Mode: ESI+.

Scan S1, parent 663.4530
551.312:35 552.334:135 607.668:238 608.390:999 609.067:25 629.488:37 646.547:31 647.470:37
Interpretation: Composition C42H64O4P+; not identified further. This scan alone may not settle the call. Some main peaks are unassigned, so the spectrum may be mixed. tR 1270 s.

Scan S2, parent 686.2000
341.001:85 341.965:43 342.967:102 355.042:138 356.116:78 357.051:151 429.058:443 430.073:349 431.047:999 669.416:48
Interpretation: Likely siloxane background ion. This scan alone may not settle the call. Estimated probability 0.93. tR 1300 s.

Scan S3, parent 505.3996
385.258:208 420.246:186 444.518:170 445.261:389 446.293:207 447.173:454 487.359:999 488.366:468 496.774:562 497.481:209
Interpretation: Ion formula probably C30H53N2O4+. This scan alone may not settle the call. Some main peaks are unassigned, so the spectrum may be mixed. tR 1240 s.

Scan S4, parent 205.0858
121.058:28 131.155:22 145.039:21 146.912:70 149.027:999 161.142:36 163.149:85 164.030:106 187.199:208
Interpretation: Composition C12H13O3+; not identified further. This scan alone may not settle the call. Some main peaks are unassigned, so the spectrum may be mixed. tR 1176 s.

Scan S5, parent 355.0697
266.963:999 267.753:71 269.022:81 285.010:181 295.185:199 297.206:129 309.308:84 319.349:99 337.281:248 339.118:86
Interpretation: Likely siloxane background ion. This scan alone may not settle the call. Estimated probability 0.93. tR 1227 s.

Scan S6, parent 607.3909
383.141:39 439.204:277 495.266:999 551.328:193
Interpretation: Likely formula C38H55O4P ([M+H]+, ion C38H56O4P+). Class: Organic phosphoric acids and derivatives. Estimated probability 0.88. tR 1264 s.
Assigned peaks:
  551.328: C34H48O4P+ (loss of C4H8)
  495.266: C30H40O4P+
  439.204: C26H32O4P+
Structure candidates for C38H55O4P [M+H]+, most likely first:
  CC(C)(C)c1ccc(OP(=O)(Oc2ccc(C(C)(C)C)cc2C(C)(C)C)Oc2ccc(C(C)(C)C)cc2C(C)(C)C)cc1 (in silico), p=16%
  (2-tert-butylphenyl) bis(2,4-ditert-butylphenyl) phosphate, CC(C)(C)c1ccc(OP(=O)(Oc2ccccc2C(C)(C)C)Oc2ccc(C(C)(C)C)cc2C(C)(C)C)c(C(C)(C)C)c1, p=4%
  none of these, p=80%

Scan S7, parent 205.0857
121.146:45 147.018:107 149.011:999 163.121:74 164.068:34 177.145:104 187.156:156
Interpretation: Ion formula probably C12H13O3+. This scan alone may not settle the call. Some main peaks are unassigned, so the spectrum may be mixed. tR 1245 s.

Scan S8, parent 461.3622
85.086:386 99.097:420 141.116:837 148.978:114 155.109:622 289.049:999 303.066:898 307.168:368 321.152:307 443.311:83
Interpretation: Ion formula probably C29H49O4+. This scan alone may not settle the call. Some main peaks are unassigned, so the spectrum may be mixed. tR 1177 s.

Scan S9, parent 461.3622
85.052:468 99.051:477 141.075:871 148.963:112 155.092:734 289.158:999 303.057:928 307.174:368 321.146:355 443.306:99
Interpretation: Composition C29H49O4+; not identified further. This scan alone may not settle the call. Some main peaks are unassigned, so the spectrum may be mixed. tR 1282 s.

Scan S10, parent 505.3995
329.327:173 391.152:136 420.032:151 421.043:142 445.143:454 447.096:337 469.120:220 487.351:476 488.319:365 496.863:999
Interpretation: Ion formula probably C30H53N2O4+. This scan alone may not settle the call. Some main peaks are unassigned, so the spectrum may be mixed. tR 1171 s.

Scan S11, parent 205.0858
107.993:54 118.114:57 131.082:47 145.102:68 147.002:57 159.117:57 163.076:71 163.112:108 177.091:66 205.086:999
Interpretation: Composition C12H13O3+; not identified further. This scan alone may not settle the call. tR 1278 s.

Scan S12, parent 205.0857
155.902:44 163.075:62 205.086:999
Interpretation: Composition C12H13O3+; not identified further. This scan alone may not settle the call. Estimated probability 0.94. tR 1223 s.
Assigned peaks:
  205.086: C12H13O3+ precursor
  163.075: C10H11O2+ (loss of C2H2O)

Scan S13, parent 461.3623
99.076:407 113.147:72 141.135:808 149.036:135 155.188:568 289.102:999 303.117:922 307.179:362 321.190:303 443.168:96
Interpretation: Composition C29H49O4+; not identified further. This scan alone may not settle the call. Some main peaks are unassigned, so the spectrum may be mixed. tR 1246 s.

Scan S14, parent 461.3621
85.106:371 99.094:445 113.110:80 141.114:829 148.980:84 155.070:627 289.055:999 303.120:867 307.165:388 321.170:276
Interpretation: Composition C29H49O4+; not identified further. This scan alone may not settle the call. Some main peaks are unassigned, so the spectrum may be mixed. tR 1213 s.

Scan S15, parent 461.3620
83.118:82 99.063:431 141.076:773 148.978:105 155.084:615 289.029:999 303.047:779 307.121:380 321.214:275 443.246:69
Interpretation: Composition C29H49O4+; not identified further. This scan alone may not settle the call. Some main peaks are unassigned, so the spectrum may be mixed. tR 1140 s.

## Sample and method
Acquired on: LTQ Velos ETD
Study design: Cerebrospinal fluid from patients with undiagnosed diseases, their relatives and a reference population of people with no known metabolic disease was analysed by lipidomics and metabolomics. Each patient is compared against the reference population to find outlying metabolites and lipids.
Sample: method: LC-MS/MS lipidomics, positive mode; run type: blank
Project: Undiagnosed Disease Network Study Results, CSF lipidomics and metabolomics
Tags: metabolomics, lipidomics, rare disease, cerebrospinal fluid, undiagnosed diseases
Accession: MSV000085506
